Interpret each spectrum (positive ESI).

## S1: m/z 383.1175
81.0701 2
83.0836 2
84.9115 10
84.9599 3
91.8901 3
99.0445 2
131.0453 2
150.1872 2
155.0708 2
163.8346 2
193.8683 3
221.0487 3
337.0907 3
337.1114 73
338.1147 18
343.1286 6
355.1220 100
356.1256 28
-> Losses from the precursor: CO to 355.1220, CH2O2 to 337.1114. Tentative formulas, best first: C19H19N4O3S+ (50% of fragment height); C21H20ClN2O3+ (50% of fragment height). RT 266 s.

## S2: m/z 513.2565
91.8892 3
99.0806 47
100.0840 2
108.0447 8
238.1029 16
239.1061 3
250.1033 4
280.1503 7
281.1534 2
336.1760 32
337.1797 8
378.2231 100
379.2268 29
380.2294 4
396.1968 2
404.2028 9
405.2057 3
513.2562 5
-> Ion formula probably C32H34FN2O3+. Another ion of the same compound would help confirm this. RT 308 s.
Assigned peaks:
- 99.0806 = C6H11O+
- 108.0447 = C6H6NO+
- 238.1029 = C16H13FN+
- 250.1033 = C17H13FN+
- 280.1503 = C19H19FN+
- 513.2562 = precursor

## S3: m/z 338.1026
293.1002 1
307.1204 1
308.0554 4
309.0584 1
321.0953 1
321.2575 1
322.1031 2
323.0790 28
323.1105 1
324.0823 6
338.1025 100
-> Tentative formulas, best first: C19H16NO5+ (44% of fragment height). RT 297 s.

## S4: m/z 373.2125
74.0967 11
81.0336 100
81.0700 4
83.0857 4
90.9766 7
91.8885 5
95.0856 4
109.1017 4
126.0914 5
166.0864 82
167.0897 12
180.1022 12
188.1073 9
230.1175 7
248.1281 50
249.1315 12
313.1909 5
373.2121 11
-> Ion formula probably C21H29N2O4+. RT 242 s.
Assigned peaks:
- 74.0967 = C4H12N+
- 81.0336 = C5H5O+
- 95.0856 = C7H11+
- 126.0914 = C7H12NO+
- 166.0864 = C9H12NO2+
- 180.1022 = C10H14NO2+
- 188.1073 = C12H14NO+
- 230.1175 = C14H16NO2+
- 248.1281 = C14H18NO3+
- 313.1909 = C19H25N2O2+ (loss of C2H4O2)
- 373.2121 = precursor

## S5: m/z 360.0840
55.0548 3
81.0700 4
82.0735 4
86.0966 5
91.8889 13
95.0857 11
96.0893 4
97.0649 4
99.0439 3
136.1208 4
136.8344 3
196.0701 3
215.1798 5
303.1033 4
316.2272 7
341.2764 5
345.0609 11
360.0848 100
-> Small ions: 99.0439 C5H7O2+, 97.0649 C6H9O+, 95.0857 C7H11+, 86.0966 C5H12N+, 81.0700 C6H9+, 55.0548 C4H7+. RT 298 s.

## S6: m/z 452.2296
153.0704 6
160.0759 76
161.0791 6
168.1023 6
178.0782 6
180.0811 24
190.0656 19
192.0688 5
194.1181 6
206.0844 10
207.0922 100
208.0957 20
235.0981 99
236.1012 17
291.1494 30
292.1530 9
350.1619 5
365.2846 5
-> Likely formula C24H29N5O4 ([M+H]+, ion C24H30N5O4+). Likely class: Carboxylic acids and derivatives. RT 233 s.
Assigned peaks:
- 153.0704 = C12H9+
- 160.0759 = C10H10NO+
- 168.1023 = C9H14NO2+
- 180.0811 = C13H10N+
- 190.0656 = C14H8N+
- 194.1181 = C11H16NO2+
- 206.0844 = C14H10N2+•
- 207.0922 = C14H11N2+
- 235.0981 = C14H11N4+
- 291.1494 = C19H19N2O+
- 350.1619 = C19H20N5O2+
Ranked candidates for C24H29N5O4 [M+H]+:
- Valeryl-4-hydroxyvalsartan, CC(O)CCC(=O)N(Cc1ccc(-c2ccccc2-c2nn[nH]n2)cc1)C(C(=O)O)C(C)C 30%
- CCCCC(=O)N(Cc1ccc(-c2ccccc2-c2nn[nH]n2)cc1)C(C(=O)O)C(C)CO 9%
- none of these 61%

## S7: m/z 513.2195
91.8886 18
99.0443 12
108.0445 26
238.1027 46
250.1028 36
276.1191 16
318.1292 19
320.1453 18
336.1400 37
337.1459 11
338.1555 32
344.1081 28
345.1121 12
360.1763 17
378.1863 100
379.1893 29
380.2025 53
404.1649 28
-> Small ions: 108.0445 C6H6NO+, 99.0443 C5H7O2+. RT 280 s.

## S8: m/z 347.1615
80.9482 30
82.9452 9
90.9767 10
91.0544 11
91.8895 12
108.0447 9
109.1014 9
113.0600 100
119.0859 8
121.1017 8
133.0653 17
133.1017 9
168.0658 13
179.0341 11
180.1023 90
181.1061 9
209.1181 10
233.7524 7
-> Small ions: 168.0658 C8H10NO3+, 133.1017 C10H13+, 121.1017 C9H13+, 119.0859 C9H11+, 113.0600 C6H9O2+, 109.1014 C8H13+, 108.0447 C6H6NO+, 91.0544 C7H7+. RT 260 s.

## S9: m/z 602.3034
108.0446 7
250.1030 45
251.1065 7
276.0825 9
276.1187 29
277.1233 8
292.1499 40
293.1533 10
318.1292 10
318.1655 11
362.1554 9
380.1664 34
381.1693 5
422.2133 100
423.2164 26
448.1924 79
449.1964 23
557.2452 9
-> Tentatively CNCc1cccc(NC(=O)c2c(-c3ccccc3)c(-c3ccc(F)cc3)n(CCC(O)CC(O)CC(=O)O)c2C(C)C)c1 or a related isomer (C35H40FN3O5, [M+H]+). Likely class: Pyrroles. RT 264 s.
Assigned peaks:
- 108.0446 = C6H6NO+
- 250.1030 = C17H13FN+
- 276.0825 = C18H11FNO+
- 276.1187 = C19H15FN+
- 292.1499 = C20H19FN+
- 318.1655 = C22H21FN+
- 448.1924 = C27H27FNO4+
- 557.2452 = C33H34FN2O5+ (loss of C2H7N)

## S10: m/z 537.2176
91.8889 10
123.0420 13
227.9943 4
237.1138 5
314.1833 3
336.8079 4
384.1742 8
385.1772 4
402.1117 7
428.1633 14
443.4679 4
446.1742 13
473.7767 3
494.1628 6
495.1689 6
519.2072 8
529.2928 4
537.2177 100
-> Likely formula C31H31FN2O4 ([M+Na]+, ion C31H31FN2NaO4+). Another ion of the same compound would help confirm this. RT 318 s.
Assigned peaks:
- 123.0420 = C5H8NaO2+
- 385.1772 = C24H26NaO3+
- 494.1628 = C28H24FN2NaO4+•
- 495.1689 = C28H25FN2NaO4+ (loss of C3H6)
- 519.2072 = C31H29FN2NaO3+ (loss of H2O)
- 537.2177 = precursor

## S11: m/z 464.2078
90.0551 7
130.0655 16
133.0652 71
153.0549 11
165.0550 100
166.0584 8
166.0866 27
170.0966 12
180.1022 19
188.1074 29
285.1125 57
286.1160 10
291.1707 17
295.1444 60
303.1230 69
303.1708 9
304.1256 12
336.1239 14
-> Ion formula probably C27H30NO6+. RT 250 s.
Assigned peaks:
- 90.0551 = C3H8NO2+
- 130.0655 = C9H8N+
- 133.0652 = C9H9O+
- 153.0549 = C8H9O3+
- 165.0550 = C9H9O3+
- 166.0866 = C9H12NO2+
- 170.0966 = C12H12N+
- 180.1022 = C10H14NO2+
- 188.1074 = C12H14NO+
- 285.1125 = C17H17O4+
- 303.1230 = C17H19O5+
- 336.1239 = C20H18NO4+

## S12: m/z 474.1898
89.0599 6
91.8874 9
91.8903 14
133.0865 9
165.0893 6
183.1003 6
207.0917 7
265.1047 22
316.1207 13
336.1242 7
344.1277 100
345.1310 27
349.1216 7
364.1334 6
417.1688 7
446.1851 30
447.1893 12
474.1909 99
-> Small ions: 133.0865 C6H13O3+, 89.0599 C4H9O2+. RT 270 s.

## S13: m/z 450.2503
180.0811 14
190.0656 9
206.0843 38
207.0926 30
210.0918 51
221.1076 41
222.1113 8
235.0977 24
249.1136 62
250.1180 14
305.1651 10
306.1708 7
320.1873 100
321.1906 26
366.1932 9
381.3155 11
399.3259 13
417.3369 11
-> Ion formula probably C25H32N5O3+. RT 281 s.
Assigned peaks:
- 180.0811 = C13H10N+
- 190.0656 = C14H8N+
- 206.0843 = C14H10N2+•
- 207.0926 = C14H11N2+
- 210.0918 = C14H12NO+
- 221.1076 = C15H13N2+
- 235.0977 = C14H11N4+
- 249.1136 = C15H13N4+
- 305.1651 = C20H21N2O+
- 306.1708 = C18H20N5+
- 320.1873 = C19H22N5+
- 366.1932 = C20H24N5O2+ (loss of C5H8O)
Ranked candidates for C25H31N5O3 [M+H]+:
- CCCCC(=O)N(Cc1ccc(-c2ccccc2-c2nnnn2C)cc1)C(C(=O)O)C(C)C 30%
- CCCCC(=O)N(Cc1ccc(-c2ccccc2-c2nnn(C)n2)cc1)C(C(=O)O)C(C)C 10%
- none of these 60%

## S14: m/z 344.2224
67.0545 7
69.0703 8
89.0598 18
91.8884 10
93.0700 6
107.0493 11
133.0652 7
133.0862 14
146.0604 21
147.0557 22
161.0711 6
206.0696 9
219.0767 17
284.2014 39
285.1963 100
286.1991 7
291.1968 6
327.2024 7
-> Ion formula probably C21H30NO3+. Much of the strong signal is not assigned to this ion. RT 264 s.

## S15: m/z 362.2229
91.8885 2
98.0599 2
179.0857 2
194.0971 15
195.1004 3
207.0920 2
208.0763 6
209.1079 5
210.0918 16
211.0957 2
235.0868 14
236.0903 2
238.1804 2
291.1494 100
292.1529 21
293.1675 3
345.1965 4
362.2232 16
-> Tentative formulas, best first: C23H28N3O+ (68% of fragment height). If right, neutral C23H27N3O, [M+H]+. Assuming C23H28N3O+: fragments: 291.1494 C19H19N2O+, 235.0868 C15H11N2O+, 210.0918 C14H12NO+, 209.1079 C14H13N2+, 208.0763 C14H10NO+, 194.0971 C14H12N+. RT 269 s.

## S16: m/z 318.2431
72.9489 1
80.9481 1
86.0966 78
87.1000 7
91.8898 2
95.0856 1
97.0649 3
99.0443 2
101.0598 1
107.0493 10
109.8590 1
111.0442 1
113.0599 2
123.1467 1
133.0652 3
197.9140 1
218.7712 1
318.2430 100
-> Likely formula C20H31NO2 ([M+H]+, ion C20H32NO2+). RT 310 s.
Assigned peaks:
- 86.0966 = C5H12N+
- 107.0493 = C7H7O+
- 133.0652 = C9H9O+
- 318.2430 = precursor
Ranked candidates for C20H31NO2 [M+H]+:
- 9-(4-hydroxyphenyl)-1-piperidin-1-ylnonan-1-one, O=C(CCCCCCCCc1ccc(O)cc1)N1CCCCC1 25%
- none of these 75%

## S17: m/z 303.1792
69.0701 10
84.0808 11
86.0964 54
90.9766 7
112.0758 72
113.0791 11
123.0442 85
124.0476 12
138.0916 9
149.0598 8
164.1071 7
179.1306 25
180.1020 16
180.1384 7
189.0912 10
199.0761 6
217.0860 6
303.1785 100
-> Small ions: 164.1071 C10H14NO+, 138.0916 C8H12NO+, 112.0758 C6H10NO+, 86.0964 C5H12N+, 84.0808 C5H10N+, 69.0701 C5H9+. RT 241 s.

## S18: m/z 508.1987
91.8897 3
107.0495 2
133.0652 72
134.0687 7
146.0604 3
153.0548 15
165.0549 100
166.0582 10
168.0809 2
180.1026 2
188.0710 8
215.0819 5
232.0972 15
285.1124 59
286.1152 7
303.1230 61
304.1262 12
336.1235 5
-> Small ions: 153.0548 C8H9O3+. RT 234 s.

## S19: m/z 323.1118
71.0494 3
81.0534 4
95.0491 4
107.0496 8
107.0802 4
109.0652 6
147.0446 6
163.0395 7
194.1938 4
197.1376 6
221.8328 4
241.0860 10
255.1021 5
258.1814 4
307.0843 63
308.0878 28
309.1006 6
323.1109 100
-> Ion formula probably C19H16NO4+. The selected precursor is its M+1 isotope peak. RT 254 s.

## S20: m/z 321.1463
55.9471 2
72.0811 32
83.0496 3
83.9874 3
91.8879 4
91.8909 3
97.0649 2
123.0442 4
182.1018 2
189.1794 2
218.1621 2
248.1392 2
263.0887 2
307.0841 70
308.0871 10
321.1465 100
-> The ion is C19H22NaO3+. Another ion of the same compound would help confirm this. RT 266 s.

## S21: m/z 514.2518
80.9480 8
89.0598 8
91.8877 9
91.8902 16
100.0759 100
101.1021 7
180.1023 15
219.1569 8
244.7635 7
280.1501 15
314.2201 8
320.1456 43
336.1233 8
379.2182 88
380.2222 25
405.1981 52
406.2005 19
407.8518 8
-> Small ions: 100.0759 C5H10NO+, 89.0598 C4H9O2+. RT 263 s.

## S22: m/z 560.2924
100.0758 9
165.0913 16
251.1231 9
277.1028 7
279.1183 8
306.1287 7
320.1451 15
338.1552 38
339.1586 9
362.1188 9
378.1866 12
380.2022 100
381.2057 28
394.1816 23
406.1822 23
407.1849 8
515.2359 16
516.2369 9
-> Losses from the precursor: C2H7N to 515.2359. Small ions: 100.0758 C5H10NO+. RT 318 s.

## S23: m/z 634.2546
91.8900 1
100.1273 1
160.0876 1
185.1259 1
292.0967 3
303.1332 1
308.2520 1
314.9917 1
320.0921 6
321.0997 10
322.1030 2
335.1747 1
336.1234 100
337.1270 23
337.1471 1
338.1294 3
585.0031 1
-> Ion formula probably C37H36N3O7+. RT 291 s.
Assigned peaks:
- 320.0921 = C19H14NO4+
- 321.0997 = C19H15NO4+•
- 336.1234 = C20H18NO4+

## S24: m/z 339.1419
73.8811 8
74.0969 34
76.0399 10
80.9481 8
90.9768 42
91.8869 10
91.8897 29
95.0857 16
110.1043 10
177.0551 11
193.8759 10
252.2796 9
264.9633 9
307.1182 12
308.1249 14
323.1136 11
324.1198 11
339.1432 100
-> Small ions: 95.0857 C7H11+, 76.0399 C2H6NO2+, 74.0969 C4H12N+. RT 317 s.

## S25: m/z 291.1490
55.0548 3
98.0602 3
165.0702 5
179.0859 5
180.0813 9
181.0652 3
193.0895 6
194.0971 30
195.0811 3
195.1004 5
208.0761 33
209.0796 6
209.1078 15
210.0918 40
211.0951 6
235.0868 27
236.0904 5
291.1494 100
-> Losses from the precursor: C4H8 to 235.0868. Tentative formulas, best first: C19H19N2O+ (84% of fragment height). If right, neutral C19H18N2O, [M+H]+. Assuming C19H19N2O+: main product ions: 235.0868 C15H11N2O+, 210.0918 C14H12NO+, 209.1078 C14H13N2+, 208.0761 C14H10NO+, 195.0811 C14H11O+, 194.0971 C14H12N+, 181.0652 C13H9O+, 180.0813 C13H10N+, 179.0859 C14H11+, 165.0702 C13H9+, 98.0602 C5H8NO+, 55.0548 C4H7+. RT 270 s.

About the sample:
Species: Homo sapiens
Instrument: Q Exactive
Preparation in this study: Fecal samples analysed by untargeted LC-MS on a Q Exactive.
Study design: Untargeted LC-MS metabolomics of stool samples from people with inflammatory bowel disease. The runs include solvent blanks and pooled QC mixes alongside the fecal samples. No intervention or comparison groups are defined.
Clinical group: inflammatory bowel disease
Material: feces
Title: IBD Stool Samples Metabolomics
Keywords: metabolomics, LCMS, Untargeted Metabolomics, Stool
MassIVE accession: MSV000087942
